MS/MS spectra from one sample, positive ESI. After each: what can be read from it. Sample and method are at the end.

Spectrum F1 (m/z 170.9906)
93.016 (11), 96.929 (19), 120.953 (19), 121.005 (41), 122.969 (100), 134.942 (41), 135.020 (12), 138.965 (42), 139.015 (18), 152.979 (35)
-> Reads as inorganic or metal-containing ion. It comes off at 1129 s.

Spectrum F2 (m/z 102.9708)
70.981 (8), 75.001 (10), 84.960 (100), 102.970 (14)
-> Reads as inorganic or metal-containing ion. It comes off at 1133 s.

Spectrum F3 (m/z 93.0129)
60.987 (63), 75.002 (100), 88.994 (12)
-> CH5N2OS+; most likely CH4N2OS as [M+H]+. No structure assigned. A better scan would help confirm this. It comes off at 1126 s.
Chance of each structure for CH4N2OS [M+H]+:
  hydroxythiourea, NC(=S)NO (8%)
  diazenyl-methyl-oxidosulfanium, C[S+]([O-])N=N (5%)
  hydroxy (1E)-N-aminomethanimidothioate, NN=CSO (3%)
  something else (84%)

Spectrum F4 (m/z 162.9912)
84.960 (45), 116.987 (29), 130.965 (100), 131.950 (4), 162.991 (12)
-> Reads as inorganic or metal-containing ion. It comes off at 1127 s.

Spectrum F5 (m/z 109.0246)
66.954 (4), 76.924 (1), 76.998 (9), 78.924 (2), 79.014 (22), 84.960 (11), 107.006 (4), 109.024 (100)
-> Precursor loses CH2O to 79.014, CH4O to 76.998. It comes off at 1125 s.

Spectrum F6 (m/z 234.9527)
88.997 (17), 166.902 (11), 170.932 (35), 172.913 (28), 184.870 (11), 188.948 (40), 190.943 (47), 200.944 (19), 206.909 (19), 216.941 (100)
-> Precursor loses H2O to 216.941, CH2O2 to 188.948. It comes off at 1129 s.

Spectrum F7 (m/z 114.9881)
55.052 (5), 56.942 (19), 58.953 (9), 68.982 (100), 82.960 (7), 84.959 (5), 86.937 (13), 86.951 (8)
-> Reads as inorganic or metal-containing ion. It comes off at 1135 s.

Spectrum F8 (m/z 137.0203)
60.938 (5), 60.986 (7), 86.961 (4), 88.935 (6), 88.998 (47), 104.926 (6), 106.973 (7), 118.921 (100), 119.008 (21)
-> Reads as inorganic or metal-containing ion. It comes off at 1134 s.

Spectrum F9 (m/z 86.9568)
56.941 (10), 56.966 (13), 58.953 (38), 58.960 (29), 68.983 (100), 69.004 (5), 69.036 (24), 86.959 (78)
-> Reads as inorganic or metal-containing ion. It comes off at 1122 s.

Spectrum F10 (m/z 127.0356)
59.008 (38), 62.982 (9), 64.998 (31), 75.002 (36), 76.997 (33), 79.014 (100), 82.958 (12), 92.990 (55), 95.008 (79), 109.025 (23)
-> Probably not a sample metabolite as such: magnesium adduct ion, MgC3H7N2O2+. It comes off at 1120 s.

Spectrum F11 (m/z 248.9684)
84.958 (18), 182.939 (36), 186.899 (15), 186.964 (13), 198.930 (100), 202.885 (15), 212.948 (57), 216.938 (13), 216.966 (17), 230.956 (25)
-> Reads as inorganic or metal-containing ion. It comes off at 1133 s.

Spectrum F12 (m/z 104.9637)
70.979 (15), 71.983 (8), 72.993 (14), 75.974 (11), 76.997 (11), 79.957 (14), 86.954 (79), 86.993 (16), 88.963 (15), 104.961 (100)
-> Precursor loses H2O to 86.954. It comes off at 1119 s.

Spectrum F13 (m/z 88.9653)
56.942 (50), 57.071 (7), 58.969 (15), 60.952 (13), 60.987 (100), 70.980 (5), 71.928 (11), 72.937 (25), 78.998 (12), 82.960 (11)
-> Reads as inorganic or metal-containing ion. It comes off at 1119 s.

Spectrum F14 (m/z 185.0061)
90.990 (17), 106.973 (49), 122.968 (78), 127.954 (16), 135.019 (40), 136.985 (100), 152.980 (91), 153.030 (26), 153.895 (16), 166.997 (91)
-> Reads as inorganic or metal-containing ion. It comes off at 1125 s.

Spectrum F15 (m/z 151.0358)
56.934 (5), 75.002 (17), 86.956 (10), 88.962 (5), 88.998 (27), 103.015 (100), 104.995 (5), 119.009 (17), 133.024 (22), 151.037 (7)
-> Precursor loses CH4O to 119.009. Formula candidates: C3H7N2O5+ (score 0.46, explains 49%). It comes off at 1118 s.

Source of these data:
MS platform: 6545 Q-TOF LC/MS
Sample metadata: run type: blank
Title: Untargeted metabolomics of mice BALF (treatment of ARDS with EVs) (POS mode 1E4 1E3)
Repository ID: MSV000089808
